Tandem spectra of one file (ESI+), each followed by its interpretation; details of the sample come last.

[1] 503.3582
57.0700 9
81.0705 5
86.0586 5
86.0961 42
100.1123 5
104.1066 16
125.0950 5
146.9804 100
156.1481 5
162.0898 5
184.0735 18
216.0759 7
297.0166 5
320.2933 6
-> Fragments with one fitting formula: 156.1481 C8H18N3+, 104.1066 C5H14NO+, 100.1123 C6H14N+, 86.0961 C5H12N+, 57.0700 C4H9+. tR 62 s.

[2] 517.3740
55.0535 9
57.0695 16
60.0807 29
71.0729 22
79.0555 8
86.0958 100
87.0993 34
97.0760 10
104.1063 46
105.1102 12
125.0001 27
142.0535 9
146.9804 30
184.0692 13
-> Fragments with one fitting formula: 104.1063 C5H14NO+, 97.0760 C5H9N2+, 86.0958 C5H12N+, 60.0807 C3H10N+, 57.0695 C4H9+, 55.0535 C4H7+. tR 84 s.

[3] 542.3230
81.0706 6
86.0962 22 C5H12N+
89.0597 5
104.1071 7 C5H14NO+
133.0848 7
146.9813 57 C2H5NaO4P+
184.0734 57
185.0780 5
337.2726 20 C21H37O3+
359.2565 6 C23H35O3+ (C3H15NNaO4P lost)
483.2476 100 C23H41NaO7P+ (C3H9N lost)
484.2521 33
486.2542 5 C22H42NNaO7P+ (C4H8 lost)
542.3195 73 C26H50NNaO7P+ (precursor)
-> Likely the lipid LPC 18:2 (C26H50NO7P, [M+Na]+). tR 96 s.

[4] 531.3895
56.0501 6 C3H6N+
58.0640 6 C3H8N+
70.0714 8
71.0728 26
85.0294 5
86.0961 100 C5H12N+
87.0980 10
98.0961 6 C6H12N+
104.1059 30 C5H14NO+
124.9985 12
146.9815 45 C2H5NaO4P+
147.9821 4
181.0394 4
184.0748 4
-> Ion C26H57N2NaO5P+, likely [M+Na]+ of C26H57N2O5P; structure open. This scan alone may not settle the call. tR 103 s.

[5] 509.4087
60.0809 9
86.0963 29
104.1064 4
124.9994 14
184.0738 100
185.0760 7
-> Best ion formula, uncertain: C26H58N2O5P+. This ion alone may not settle the call. tR 117 s.

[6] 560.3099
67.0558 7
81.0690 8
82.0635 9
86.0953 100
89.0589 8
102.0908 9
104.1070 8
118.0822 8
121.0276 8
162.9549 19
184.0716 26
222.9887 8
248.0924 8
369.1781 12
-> Fragments with one fitting formula: 104.1070 C5H14NO+, 89.0589 C4H9O2+, 86.0953 C5H12N+, 81.0690 C6H9+. tR 153 s.

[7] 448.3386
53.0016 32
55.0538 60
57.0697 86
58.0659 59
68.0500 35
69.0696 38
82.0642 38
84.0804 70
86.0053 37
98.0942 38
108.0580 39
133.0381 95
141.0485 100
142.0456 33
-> Best ion formula, uncertain: C25H47NNaO4+. This scan alone may not settle the call. tR 197 s.

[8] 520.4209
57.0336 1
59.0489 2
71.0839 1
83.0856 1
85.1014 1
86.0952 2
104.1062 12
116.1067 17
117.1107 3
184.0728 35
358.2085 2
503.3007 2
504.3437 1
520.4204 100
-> Fragments with one fitting formula: 116.1067 C6H14NO+, 104.1062 C5H14NO+, 86.0952 C5H12N+, 59.0489 C3H7O+. Tentative formulas, best first: C28H58NO7+ 0.72. tR 205 s.

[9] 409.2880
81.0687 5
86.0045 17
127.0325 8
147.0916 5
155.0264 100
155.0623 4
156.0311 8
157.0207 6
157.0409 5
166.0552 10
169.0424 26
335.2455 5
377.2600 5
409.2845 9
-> Fragments with one fitting formula: 81.0687 C6H9+. Tentative formulas, best first: C23H41N2O2S+ 0.27. tR 233 s.

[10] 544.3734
86.0960 21 C5H12N+
89.0594 15
104.1065 100 C5H14NO+
105.1090 8
133.0849 22
177.1120 10
291.2303 12 C19H31O2+
403.2324 10
485.2998 34 C24H47NaO6P+ (C3H9N lost)
486.3012 13
487.2784 38
488.2820 9
529.3702 16
544.3727 26 C27H56NNaO6P+ (precursor)
-> Ion C27H56NNaO6P+, likely [M+Na]+ of C27H56NO6P; structure open. tR 261 s.

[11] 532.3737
56.0488 3
57.0701 6 C4H9+
60.0809 13 C3H10N+
71.0723 10
86.0957 58 C5H12N+
87.1001 6
104.1064 100 C5H14NO+
116.1063 4 C6H14NO+
124.9995 5
146.9823 4
150.0660 3
168.0764 4
184.0724 11
-> Likely the lipid LPC O-18:0 (C26H56NO6P, [M+Na]+). tR 272 s.

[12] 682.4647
57.0696 4 C4H9+
60.0806 24 C3H10N+
71.0845 4
86.0960 66 C5H12N+
98.9831 7 H4O4P+
104.1069 8 C5H14NO+
124.9989 36 C2H6O4P+
166.0616 4 C5H13NO3P+
184.0725 100
185.0757 9
-> Likely COCCCCCCCCCCCC(=O)OCC(COP(=O)([O-])OCC[N+](C)(C)C)OC(=O)CCCCCCCCCCCOC or a close isomer (C34H68NO10P, [M+H]+). Class: Glycerophospholipids. tR 298 s.
Possible structures for C34H68NO10P [M+H]+ (probability): COCCCCCCCCCCCC(=O)OCC(COP(=O)([O-])OCC[N+](C)(C)C)OC(=O)CCCCCCCCCCCOC 0.71; something else 0.29

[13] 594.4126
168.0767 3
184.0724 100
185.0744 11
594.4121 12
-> A weak lead: PC 22:0, C30H60NO8P, [M+H]+. tR 302 s.

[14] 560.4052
57.0693 10 C4H9+
67.0538 9 C5H7+
86.0962 41 C5H12N+
89.0586 7
104.1061 100 C5H14NO+
105.0705 6
113.1288 6
121.1003 6 C9H13+
136.9287 9
146.9812 18 C2H5NaO4P+
184.0733 85
355.3181 6 C22H43O3+
501.3287 43 C25H51NaO6P+ (C3H9N lost)
502.3297 21
-> A weak lead: LPC O-20:0, C28H60NO6P, [M+Na]+. tR 307 s.

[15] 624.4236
184.0727 100
185.0772 6
594.4133 7 C30H61NO8P+ (CH2O lost)
624.4219 32 C31H63NO9P+ (precursor)
-> A weak lead: PC 23:0;O, C31H62NO9P, [M+H]+. This scan alone may not settle the call. tR 317 s.

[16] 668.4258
86.0959 29 C5H12N+
146.9792 3
161.1185 4
184.0720 30
185.0760 6
235.0378 4
370.1616 5 C14H29NO8P+
402.1257 5 C15H26NNaO8P+
485.3593 31
486.3619 10
609.3516 92 C31H55NaO8P+ (C3H9N lost)
610.3547 43
611.3614 15
668.4241 100 C34H64NNaO8P+ (precursor)
-> Ion C34H64NNaO8P+, likely [M+Na]+ of C34H64NO8P; structure open. Class: Glycerophospholipids. tR 319 s.

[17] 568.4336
86.0951 7 C5H12N+
89.0583 5
104.1064 100 C5H14NO+
105.1089 9
133.0858 4
184.0725 17
185.0747 3
221.1340 3
371.2256 12
568.4319 87 C29H63NO7P+ (precursor)
-> Ion C29H63NO7P+, likely [M+H]+ of C29H62NO7P; structure open. Class: Glycerophospholipids. tR 345 s.
Possible structures for C29H62NO7P [M+H]+ (probability): CCCCCCCCCCCCCCCCCCC(COCC(O)COP(=O)([O-])OCC[N+](C)(C)C)OC (in silico) 0.14; CCCCCCCCCCCCCCCCCCCC(O)COCC(O)COP(=O)([O-])OCC[N+](C)(C)C (in silico) 0.03; something else 0.83

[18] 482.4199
60.0803 19 C3H10N+
72.0430 6
79.0549 7
85.0281 54 C4H5O2+
104.1065 26 C5H14NO+
133.0843 8
146.0660 7
177.1093 6
187.0930 7
251.2778 7
283.1732 9
321.3130 6 C22H41O+ (C7H15NO3 lost)
367.2812 5 C22H39O4+ (C7H17N lost)
482.4211 100 C29H56NO4+ (precursor)
-> The ion is C29H56NO4+. Class: Fatty Acyls. This scan alone may not settle the call. tR 352 s.

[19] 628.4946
89.0595 80 C4H9O2+
90.0624 5
133.0851 61 C6H13O3+
134.0883 10
177.1113 43 C8H17O4+
221.1367 12 C10H21O5+
239.1279 4
313.2744 4
327.1963 5
371.2268 4
415.2529 100 C18H39O10+
416.2577 29
417.2543 6
628.5002 25 C32H70NO10+ (precursor)
-> Ion C32H70NO10+, likely [M+NH4]+ of C32H66O10; structure open. tR 361 s.
Possible structures for C32H66O10 [M+NH4]+ (probability): CCCCCCCCCCCCCCOCCOCCOCCOCCOCCOCCOCCOCCOCCO 0.29; CCCCCCCCCCCCC(C)OCCOCCOCCOCCOCCOCCOCCOCCOCCO (in silico) 0.04; something else 0.67

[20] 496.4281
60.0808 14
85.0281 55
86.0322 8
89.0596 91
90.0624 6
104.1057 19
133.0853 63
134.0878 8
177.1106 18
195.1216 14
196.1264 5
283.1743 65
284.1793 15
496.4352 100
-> Fragments with one fitting formula: 133.0853 C6H13O3+, 104.1057 C5H14NO+, 89.0596 C4H9O2+, 85.0281 C4H5O2+, 60.0808 C3H10N+. tR 374 s.

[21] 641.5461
57.0692 3 C4H9+
70.0650 7 C4H8N+
115.0859 33 C5H11N2O+
116.0893 3
184.0715 2
313.2704 3
337.2843 27 C20H37N2O2+
338.2848 5
355.2941 26 C20H39N2O3+
356.2986 6
373.3087 3
623.5333 4 C37H71N2O5+ (H2O lost)
624.5352 3
641.5450 100 C37H73N2O6+ (precursor)
-> Best ion formula, uncertain: C37H73N2O6+. tR 417 s.

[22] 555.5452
55.0541 46 C4H7+
57.0692 66 C4H9+
60.0446 64 C2H6NO+
67.0534 55 C5H7+
69.0695 100 C5H9+
70.0664 19
81.0693 55 C6H9+
83.0864 22
85.0274 18 C4H5O2+
95.0846 29 C7H11+
97.0999 20 C7H13+
109.0996 15
184.0728 20
254.2801 23
-> Ion C34H71N2O3+, likely [M+H]+ of C34H70N2O3; structure open. This scan alone may not settle the call. tR 422 s.

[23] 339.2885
55.0542 40 C4H7+
57.0322 36
57.0704 45 C4H9+
69.0692 87 C5H9+
71.0848 61 C5H11+
81.0708 34
83.0861 98
95.0845 81 C7H11+
97.0996 40
107.0847 31 C8H11+
109.1003 29 C8H13+
123.1165 47 C9H15+
135.1145 31
339.2870 100 C21H39O3+ (precursor)
-> The ion is C21H39O3+. Class: Glycerolipids. May be an in-source fragment. tR 426 s.

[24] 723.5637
57.0692 5 C4H9+
60.0804 11 C3H10N+
67.0527 3
81.0692 3
85.0282 4 C4H5O2+
85.1008 4
86.0962 35 C5H12N+
104.1072 3
119.0857 4 C9H11+
124.9985 18
166.0605 3
184.0725 100
185.0762 3
-> Best ion formula, uncertain: C38H80N2O8P+. Class: Glycerophospholipids. This scan alone may not settle the call. tR 428 s.

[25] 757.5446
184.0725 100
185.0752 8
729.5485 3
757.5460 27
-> Best ion formula, uncertain: C41H78N2O8P+. This scan alone may not settle the call. tR 431 s.

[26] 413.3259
57.0338 45 C3H5O+
57.0696 100 C4H9+
58.0738 6
71.0854 75 C5H11+
72.0898 7
74.0590 6
75.0460 3
85.1011 43 C6H13+
106.0469 3
115.0390 11 C5H7O3+
119.0870 3
171.0655 6
374.7351 3
413.3246 9 C24H45O5+ (precursor)
-> Best ion formula, uncertain: C24H45O5+. tR 439 s.
Possible structures for C24H46O6 [M+H-H2O]+ (probability): Sorbitan stearate, CCCCCCCCCCCCCCCCCC(=O)OCC(O)C1OCC(O)C1O 0.10; something else 0.90

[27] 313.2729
57.0327 24 C3H5O+
57.0693 100 C4H9+
67.0541 16 C5H7+
69.0696 11 C5H9+
71.0850 51 C5H11+
72.0898 16
81.0686 14 C6H9+
83.0841 15 C6H11+
85.0269 10
85.1006 69 C6H13+
95.0848 32 C7H11+
96.0877 11
123.1159 10 C9H15+ (C10H22O3 lost)
313.2718 49 C19H37O3+ (precursor)
-> Likely the lipid MG 16:0 (C19H38O4, [M+H-H2O]+). tR 456 s.

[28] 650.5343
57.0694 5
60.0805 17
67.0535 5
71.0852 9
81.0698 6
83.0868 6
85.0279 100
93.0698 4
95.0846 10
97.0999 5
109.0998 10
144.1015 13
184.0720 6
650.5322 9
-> Tentative formulas, best first: C39H72NO6+ 0.70. Under C39H72NO6+: assigned ions: 109.0998 C8H13+, 97.0999 C7H13+, 95.0846 C7H11+, 93.0698 C7H9+, 85.0279 C4H5O2+, 81.0698 C6H9+, 71.0852 C5H11+, 67.0535 C5H7+, 57.0694 C4H9+. tR 457 s.

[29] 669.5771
57.0701 4 C4H9+
70.0647 10 C4H8N+
115.0859 38 C5H11N2O+
116.0698 4 C5H10NO2+
133.0962 5 C5H13N2O2+
163.1091 3
313.2727 6 C19H37O3+
339.2882 3 C21H39O3+
365.3144 20 C22H41N2O2+
366.3158 11 C26H40N+
383.3253 14 C22H43N2O3+
384.3280 6
651.5649 5 C39H75N2O5+ (H2O lost)
669.5765 100 C39H77N2O6+ (precursor)
-> Best ion formula, uncertain: C39H77N2O6+. Class: Carboxylic acids and derivatives. tR 461 s.

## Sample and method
Organism: Tunicata
MS platform: 6545 Q-TOF LC/MS
Preparation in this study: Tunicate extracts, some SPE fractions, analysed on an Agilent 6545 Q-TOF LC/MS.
Method: Agilent 6545 Q-TOF LC/MS
Material: tunicate
Project: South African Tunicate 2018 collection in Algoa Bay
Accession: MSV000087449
